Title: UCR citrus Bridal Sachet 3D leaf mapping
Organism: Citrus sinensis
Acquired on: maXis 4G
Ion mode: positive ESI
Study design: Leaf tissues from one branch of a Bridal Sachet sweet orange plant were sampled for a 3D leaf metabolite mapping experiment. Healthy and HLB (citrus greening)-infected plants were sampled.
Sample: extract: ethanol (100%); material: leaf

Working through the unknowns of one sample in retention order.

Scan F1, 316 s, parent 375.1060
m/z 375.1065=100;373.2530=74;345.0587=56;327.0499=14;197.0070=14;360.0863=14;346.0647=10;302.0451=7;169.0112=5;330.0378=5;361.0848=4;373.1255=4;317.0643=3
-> Ion formula C19H19O8+; adduct and structure open. A better scan would help confirm this.

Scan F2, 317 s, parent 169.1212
m/z 123.1154=100 <C9H15+ loss of CH2O2>;169.1203=76 <C10H17O2+ (precursor)>;151.1136=25;81.0725=12;113.0618=8;105.0769=7;95.0519=6;109.0658=6 <C7H9O+ loss of C3H8O>;87.0401=5
-> Ion C10H17O2+, likely [M+H]+ of C10H16O2; structure open. A better scan would help confirm this.
Structure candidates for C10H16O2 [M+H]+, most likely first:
  Geranic acid, CC(C)=CCCC(C)=CC(=O)O (0.35)
  CC1COC(=O)C2C(C)CCC12 (0.10)
  Chrysanthemic acid, CC(C)=CC1C(C(=O)O)C1(C)C (0.07)
  2-tert-butyl-4-methyl-2,3-dihydropyran-6-one, CC1=CC(=O)OC(C(C)(C)C)C1 (0.03)
  6,6-dimethyl-3-propan-2-ylideneoxan-2-one, CC(C)=C1CCC(C)(C)OC1=O (0.03)
  not listed (0.42)

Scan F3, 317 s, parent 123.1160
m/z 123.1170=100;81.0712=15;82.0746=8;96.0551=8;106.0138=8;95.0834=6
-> Ion formula C9H15+; adduct and structure open. A better scan would help confirm this.

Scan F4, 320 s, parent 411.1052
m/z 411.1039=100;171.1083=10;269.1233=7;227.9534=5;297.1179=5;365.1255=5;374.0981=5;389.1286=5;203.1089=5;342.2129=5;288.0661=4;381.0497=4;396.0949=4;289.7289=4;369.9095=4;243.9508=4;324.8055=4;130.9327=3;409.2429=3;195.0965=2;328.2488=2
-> Best ion formula, uncertain: C20H20NaO8+. A better scan would help confirm this.

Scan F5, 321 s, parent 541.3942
m/z 117.0900=100 <C6H13O2+>;233.1708=32;175.1315=31 <C9H19O3+>;541.3907=31 <C27H57O10+ (precursor)>;291.2046=19;292.2104=18;498.4884=14;457.1471=13;349.2695=13;101.0942=10 <C6H13O+>;263.9481=10;205.1586=9 <C14H21O+>;443.9631=9;97.0282=9 <C5H5O2+>;332.9923=9;507.4980=9;285.0998=9;412.0425=9;453.7101=9;520.1058=9;230.2475=8;291.2301=8 <C19H31O2+>
-> [M+H]+ of C27H56O10, probably PPG (9), CC(O)COC(C)COC(C)COC(C)COC(C)COC(C)COC(C)COC(C)COC(C)CO. Class: Organooxygen compounds.
Structure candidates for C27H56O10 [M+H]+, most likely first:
  PPG (9), CC(O)COC(C)COC(C)COC(C)COC(C)COC(C)COC(C)COC(C)COC(C)CO (0.85)
  not listed (0.15)

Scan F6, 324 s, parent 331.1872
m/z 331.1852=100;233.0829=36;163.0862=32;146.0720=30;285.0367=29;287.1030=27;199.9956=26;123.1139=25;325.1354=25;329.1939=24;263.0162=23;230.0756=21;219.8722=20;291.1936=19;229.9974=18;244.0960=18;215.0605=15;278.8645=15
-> Best ion formula, uncertain: C18H28NaO4+. Another ion of the same compound would help confirm this. Much of the strong signal is not assigned to this ion.

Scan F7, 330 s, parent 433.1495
m/z 433.1490=100 <C22H25O9+ (precursor)>;403.1028=28 <C20H19O9+ loss of C2H6>;417.1185=7 <C21H21O9+ loss of CH4>;418.1330=6;404.1002=5;385.0895=5 <C20H17O8+ loss of C2H8O>;403.0510=4;195.9776=4;269.1661=3;318.0939=2;360.1415=2;373.0656=2;399.1137=2;359.0801=2;215.0341=2 <C12H7O4+>;389.0263=2;255.0719=2 <C8H15O9+ loss of C14H10>;282.0261=2;381.0184=2;388.0903=2;261.0699=2;286.0804=2
-> Ion C22H25O9+, likely [M+H]+ of C22H24O9; structure open. Class: Flavonoids.
Structure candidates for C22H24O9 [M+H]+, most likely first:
  Agecorynin C, COc1cc(OC)c(-c2cc(=O)c3c(OC)c(OC)c(OC)c(OC)c3o2)cc1OC (0.08)
  COc1cc(-c2oc3c(OC)c(OC)cc(OC)c3c(=O)c2OC)cc(OC)c1OC (0.03)
  not listed (0.89)

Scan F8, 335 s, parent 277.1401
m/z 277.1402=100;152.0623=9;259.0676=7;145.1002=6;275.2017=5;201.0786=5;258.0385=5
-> Best ion formula, uncertain: C14H22NaO4+. Another ion of the same compound would help confirm this.
